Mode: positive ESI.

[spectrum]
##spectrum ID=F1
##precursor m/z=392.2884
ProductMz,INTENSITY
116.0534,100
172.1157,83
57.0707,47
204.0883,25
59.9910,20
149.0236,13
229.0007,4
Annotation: Small ions: 57.0707 C4H9+. Observed at 2592 s.

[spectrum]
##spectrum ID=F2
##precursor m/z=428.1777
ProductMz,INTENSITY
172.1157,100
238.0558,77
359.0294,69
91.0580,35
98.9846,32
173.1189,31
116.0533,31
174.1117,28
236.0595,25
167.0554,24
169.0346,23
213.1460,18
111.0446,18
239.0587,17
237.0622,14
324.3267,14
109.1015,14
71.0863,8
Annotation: Small ions: 111.0446 C6H7O2+, 109.1015 C8H13+, 71.0863 C5H11+. Observed at 2592 s.

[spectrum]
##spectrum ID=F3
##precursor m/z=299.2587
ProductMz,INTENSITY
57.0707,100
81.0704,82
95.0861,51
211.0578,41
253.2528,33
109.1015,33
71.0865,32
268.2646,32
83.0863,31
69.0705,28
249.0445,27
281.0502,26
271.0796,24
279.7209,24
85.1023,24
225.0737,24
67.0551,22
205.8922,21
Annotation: Ion C18H35O3+, likely [M+H]+ of C18H34O3; structure open. (p = 0.72). Observed at 2599 s.
Structure candidates for C18H34O3 [M+H]+, most likely first: FA 18:1+1O, CCCCCCCCC1OC1CCCCCCCC(=O)O: 22%; methyl 2-tetradecyloxirane-2-carboxylate, CCCCCCCCCCCCCCC1(C(=O)OC)CO1: 3%; none of these: 75%
Peak assignments: 57.0707: C4H9+; 67.0551: C5H7+; 69.0705: C5H9+; 71.0865: C5H11+; 81.0704: C6H9+; 83.0863: C6H11+; 85.1023: C6H13+; 95.0861: C7H11+; 109.1015: C8H13+; 253.2528: C17H33O+ (CH2O2 lost)

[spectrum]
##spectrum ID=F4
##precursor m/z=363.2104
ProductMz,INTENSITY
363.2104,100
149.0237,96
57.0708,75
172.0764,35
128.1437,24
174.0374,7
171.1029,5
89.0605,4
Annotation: Small ions: 128.1437 C8H18N+, 57.0708 C4H9+. Observed at 2591 s.

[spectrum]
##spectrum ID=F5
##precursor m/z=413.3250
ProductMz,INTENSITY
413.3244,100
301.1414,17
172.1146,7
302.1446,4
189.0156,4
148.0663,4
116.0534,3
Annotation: Ion formula probably C22H46NaO5+. Another ion of the same compound would help confirm this. Observed at 2594 s.

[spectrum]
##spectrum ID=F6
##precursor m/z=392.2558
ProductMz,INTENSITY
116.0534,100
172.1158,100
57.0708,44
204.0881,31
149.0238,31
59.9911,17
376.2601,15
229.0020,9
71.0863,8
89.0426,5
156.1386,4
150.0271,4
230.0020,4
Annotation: Small ions: 71.0863 C5H11+, 57.0708 C4H9+. Observed at 2598 s.

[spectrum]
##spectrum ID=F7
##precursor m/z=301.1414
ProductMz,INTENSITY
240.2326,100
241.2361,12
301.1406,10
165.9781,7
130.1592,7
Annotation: Composition C16H22NaO4+; not identified further. Another ion of the same compound would help confirm this. Much of the strong signal is not assigned to this ion. Observed at 2594 s.

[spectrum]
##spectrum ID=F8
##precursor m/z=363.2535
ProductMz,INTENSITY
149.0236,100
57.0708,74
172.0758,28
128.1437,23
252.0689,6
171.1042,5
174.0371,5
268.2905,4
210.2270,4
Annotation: Tentatively Diheptyl phthalate, CCCCCCCOC(=O)c1ccccc1C(=O)OCCCCCCC or a related isomer (C22H34O4, [M+H]+). Class: Benzene and substituted derivatives. (p = 0.63). Observed at 2591 s.
Structure candidates for C22H34O4 [M+H]+, most likely first: Diisoheptyl phthalate, CC(C)CCCCOC(=O)c1ccccc1C(=O)OCCCCC(C)C: 21%; Diheptyl phthalate, CCCCCCCOC(=O)c1ccccc1C(=O)OCCCCCCC: 17%; none of these: 62%
Peak assignments: 57.0708: C4H9+; 149.0236: C8H5O3+

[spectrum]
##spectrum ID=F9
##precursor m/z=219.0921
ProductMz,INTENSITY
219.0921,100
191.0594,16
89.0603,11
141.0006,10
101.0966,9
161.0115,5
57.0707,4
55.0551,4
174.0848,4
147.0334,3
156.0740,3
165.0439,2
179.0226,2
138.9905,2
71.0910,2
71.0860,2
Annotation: Small ions: 57.0707 C4H9+, 55.0551 C4H7+. Observed at 2596 s.

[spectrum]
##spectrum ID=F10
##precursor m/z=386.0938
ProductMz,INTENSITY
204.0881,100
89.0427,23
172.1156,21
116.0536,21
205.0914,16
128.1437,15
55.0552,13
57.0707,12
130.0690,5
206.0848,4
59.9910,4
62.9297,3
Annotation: Small ions: 128.1437 C8H18N+, 57.0707 C4H9+, 55.0552 C4H7+. Candidate ion formulas, none certain: C13H24NO8S2+ 0.19. Observed at 2598 s.

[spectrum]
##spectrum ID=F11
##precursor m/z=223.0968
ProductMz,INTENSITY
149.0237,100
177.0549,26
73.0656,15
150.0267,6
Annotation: Likely Diethyl phthalate, CCOC(=O)c1ccccc1C(=O)OCC or a close isomer (C12H14O4, [M+H]+). (p = 0.70). Observed at 2598 s.
Structure candidates for C12H14O4 [M+H]+, most likely first: Diethyl phthalate, CCOC(=O)c1ccccc1C(=O)OCC: 42%; none of these: 58%
Peak assignments: 73.0656: C4H9O+; 149.0237: C8H5O3+ (C4H10O lost); 177.0549: C10H9O3+ (C2H6O lost)

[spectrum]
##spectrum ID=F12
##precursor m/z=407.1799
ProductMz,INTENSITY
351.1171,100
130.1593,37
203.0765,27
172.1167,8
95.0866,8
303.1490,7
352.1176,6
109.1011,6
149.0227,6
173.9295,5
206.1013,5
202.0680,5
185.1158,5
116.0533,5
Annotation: Small ions: 130.1593 C8H20N+, 109.1011 C8H13+, 95.0866 C7H11+. Candidate ion formulas, none certain: C24H27N2O2S+ 0.32. Observed at 2602 s.

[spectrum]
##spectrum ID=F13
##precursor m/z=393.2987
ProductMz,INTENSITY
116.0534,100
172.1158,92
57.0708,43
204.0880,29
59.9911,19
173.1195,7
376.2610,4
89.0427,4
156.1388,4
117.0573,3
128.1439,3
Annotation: Composition C22H42NaO4+; not identified further. Another ion of the same compound would help confirm this. Much of the strong signal is not assigned to this ion. Observed at 2595 s.

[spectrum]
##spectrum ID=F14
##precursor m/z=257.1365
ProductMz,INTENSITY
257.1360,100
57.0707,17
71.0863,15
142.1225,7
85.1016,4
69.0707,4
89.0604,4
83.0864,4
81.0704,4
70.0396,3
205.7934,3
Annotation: Small ions: 89.0604 C4H9O2+, 85.1016 C6H13+, 83.0864 C6H11+, 81.0704 C6H9+, 71.0863 C5H11+, 69.0707 C5H9+, 57.0707 C4H9+. Commonly read as 89.0604 (polyethylene glycol unit), though other structures fit. Observed at 2599 s.

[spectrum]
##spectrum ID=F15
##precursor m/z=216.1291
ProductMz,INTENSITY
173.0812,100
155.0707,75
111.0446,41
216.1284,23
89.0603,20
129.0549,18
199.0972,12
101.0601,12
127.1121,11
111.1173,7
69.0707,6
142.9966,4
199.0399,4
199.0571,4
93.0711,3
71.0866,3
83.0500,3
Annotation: Not annotated. Observed at 2603 s.

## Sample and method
Source given for the study: environmental samples
Run details: material: fracking fluid; method: amino acid targeted analysis
Data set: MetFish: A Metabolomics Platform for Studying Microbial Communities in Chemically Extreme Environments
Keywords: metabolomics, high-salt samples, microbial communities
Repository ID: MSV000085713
